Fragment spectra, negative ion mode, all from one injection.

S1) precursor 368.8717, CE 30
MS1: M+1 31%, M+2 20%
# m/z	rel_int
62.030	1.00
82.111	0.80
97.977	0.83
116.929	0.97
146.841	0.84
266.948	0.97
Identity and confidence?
Reads as inorganic or metal-containing ion. RT = 9 s

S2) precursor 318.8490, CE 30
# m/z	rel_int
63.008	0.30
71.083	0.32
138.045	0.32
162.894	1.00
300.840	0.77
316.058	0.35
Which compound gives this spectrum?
Reads as inorganic or metal-containing ion. A better scan would help confirm this. RT = 9 s

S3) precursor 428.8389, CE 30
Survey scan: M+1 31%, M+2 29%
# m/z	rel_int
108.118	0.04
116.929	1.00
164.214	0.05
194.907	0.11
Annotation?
Reads as inorganic or metal-containing ion. RT = 9 s

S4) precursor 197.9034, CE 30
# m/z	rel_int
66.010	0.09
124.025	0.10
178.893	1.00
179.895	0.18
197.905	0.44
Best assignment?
Reads as inorganic or metal-containing ion. RT = 9 s

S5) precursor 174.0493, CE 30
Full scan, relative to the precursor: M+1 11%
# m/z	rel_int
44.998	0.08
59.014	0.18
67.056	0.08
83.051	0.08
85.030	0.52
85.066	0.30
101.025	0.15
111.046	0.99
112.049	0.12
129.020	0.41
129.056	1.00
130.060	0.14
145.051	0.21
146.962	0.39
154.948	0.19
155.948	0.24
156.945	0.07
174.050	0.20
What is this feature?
C7H9O5-; most likely C7H10O5 as [M-H]-. No structure assigned. What was isolated is the M+1 isotope of that ion. RT = 9 s

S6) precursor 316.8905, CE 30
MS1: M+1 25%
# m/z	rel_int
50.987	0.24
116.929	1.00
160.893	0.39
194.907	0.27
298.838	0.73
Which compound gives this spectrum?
Reads as inorganic or metal-containing ion. RT = 9 s

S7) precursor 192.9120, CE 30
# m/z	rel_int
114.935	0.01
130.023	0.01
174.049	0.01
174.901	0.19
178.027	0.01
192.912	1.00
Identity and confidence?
Reads as inorganic or metal-containing ion. RT = 10 s

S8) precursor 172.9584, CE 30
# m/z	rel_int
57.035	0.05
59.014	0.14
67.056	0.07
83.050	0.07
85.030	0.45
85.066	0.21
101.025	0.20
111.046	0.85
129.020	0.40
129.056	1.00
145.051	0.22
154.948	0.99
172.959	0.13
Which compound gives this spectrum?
Mass differences fit H2O to 154.948. The spectrum may be mixed. RT = 10 s

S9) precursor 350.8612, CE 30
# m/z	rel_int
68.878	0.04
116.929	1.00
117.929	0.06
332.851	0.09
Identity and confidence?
Reads as inorganic or metal-containing ion. RT = 10 s

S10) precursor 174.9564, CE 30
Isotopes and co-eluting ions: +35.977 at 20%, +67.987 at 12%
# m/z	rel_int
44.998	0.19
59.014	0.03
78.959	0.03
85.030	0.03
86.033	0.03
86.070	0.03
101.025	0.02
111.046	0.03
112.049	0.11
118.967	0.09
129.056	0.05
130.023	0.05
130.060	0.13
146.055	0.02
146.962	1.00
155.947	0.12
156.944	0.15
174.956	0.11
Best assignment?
Mass differences fit CO to 146.962. RT = 10 s

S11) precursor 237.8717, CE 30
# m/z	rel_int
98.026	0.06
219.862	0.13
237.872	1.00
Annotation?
Reads as inorganic or metal-containing ion. A better scan would help confirm this. RT = 10 s

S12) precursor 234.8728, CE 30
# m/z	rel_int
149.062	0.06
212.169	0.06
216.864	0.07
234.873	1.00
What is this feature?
Reads as inorganic or metal-containing ion. A better scan would help confirm this. RT = 10 s

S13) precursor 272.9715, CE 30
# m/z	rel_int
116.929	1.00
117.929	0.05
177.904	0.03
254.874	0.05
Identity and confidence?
Reads as inorganic or metal-containing ion. The spectrum may be mixed. RT = 10 s

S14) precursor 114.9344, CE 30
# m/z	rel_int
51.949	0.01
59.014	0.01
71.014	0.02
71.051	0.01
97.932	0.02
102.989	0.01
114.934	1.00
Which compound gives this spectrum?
No annotation. RT = 11 s

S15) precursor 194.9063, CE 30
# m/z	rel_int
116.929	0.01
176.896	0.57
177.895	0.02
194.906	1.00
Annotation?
Reads as inorganic or metal-containing ion. RT = 11 s

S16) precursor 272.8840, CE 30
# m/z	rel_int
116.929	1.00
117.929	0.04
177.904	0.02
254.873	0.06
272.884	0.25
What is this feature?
Reads as inorganic or metal-containing ion. RT = 12 s

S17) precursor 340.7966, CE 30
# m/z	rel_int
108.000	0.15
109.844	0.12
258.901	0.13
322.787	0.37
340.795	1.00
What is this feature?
Reads as inorganic or metal-containing ion. RT = 12 s

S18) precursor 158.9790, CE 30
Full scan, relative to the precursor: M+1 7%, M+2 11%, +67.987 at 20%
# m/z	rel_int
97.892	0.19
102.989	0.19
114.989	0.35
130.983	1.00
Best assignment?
Best ion formula, uncertain: CH3O9-. A better scan would help confirm this. RT = 12 s.
Annotated peaks: 114.989 = H3O7-; 130.983 = H3O8-

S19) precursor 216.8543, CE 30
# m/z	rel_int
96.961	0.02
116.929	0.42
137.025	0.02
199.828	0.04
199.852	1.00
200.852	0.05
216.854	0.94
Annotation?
Reads as inorganic or metal-containing ion. RT = 12 s

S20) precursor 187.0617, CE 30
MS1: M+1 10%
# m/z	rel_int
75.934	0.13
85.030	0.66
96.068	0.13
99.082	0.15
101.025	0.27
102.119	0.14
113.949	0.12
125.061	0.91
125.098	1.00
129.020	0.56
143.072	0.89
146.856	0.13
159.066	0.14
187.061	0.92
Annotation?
C8H11O5-; most likely C8H12O5 as [M-H]-. No structure assigned. RT = 12 s.
Chance of each structure for C8H12O5 [M-H]-: 5-ethyl-5-hydroxy-2,2-dimethyl-1,3-dioxane-4,6-dione, CCC1(O)C(=O)OC(C)(C)OC1=O: 17%; 3-(2,2-dimethyl-5-oxo-1,3-dioxolan-4-yl)propanoic acid, CC1(C)OC(=O)C(CCC(=O)O)O1: 11%; not listed: 72%
Annotated peaks: 85.030 = C4H5O2-; 99.082 = C6H11O-; 101.025 = C4H5O3-; 125.061 = C7H9O2-; 129.020 = C5H5O4-; 143.072 = C7H11O3-; 159.066 = C7H11O4-; 187.061 = precursor

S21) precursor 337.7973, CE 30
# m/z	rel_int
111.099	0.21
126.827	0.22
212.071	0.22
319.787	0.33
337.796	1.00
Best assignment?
Reads as inorganic or metal-containing ion. A better scan would help confirm this. RT = 12 s

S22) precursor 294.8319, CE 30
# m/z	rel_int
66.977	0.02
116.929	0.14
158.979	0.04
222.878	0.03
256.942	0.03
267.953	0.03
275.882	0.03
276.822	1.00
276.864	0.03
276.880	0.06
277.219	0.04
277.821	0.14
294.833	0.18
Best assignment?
Reads as inorganic or metal-containing ion. RT = 13 s

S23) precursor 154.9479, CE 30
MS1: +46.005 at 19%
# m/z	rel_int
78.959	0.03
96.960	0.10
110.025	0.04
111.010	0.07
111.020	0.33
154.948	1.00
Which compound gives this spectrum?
No annotation. RT = 13 s

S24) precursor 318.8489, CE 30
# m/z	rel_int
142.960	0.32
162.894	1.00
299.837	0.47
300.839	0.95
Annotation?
Reads as inorganic or metal-containing ion. RT = 13 s

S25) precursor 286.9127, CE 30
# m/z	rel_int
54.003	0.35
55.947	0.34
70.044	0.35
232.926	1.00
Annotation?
Reads as inorganic or metal-containing ion. A better scan would help confirm this. RT = 13 s

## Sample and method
Species: Chryseobacterium timonianum
Mass spectrometer: Thermo Orbitrap Exploris 120
Study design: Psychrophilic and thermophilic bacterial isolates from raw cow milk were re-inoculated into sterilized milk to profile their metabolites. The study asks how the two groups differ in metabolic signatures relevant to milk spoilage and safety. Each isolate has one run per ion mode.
Sample: material: sterilized milk culture; group: psychrophile; treatment: psychrophilic isolate inoculated, 6.5 C for 10 days; strain: isolate C5; method: negative ion mode
Project: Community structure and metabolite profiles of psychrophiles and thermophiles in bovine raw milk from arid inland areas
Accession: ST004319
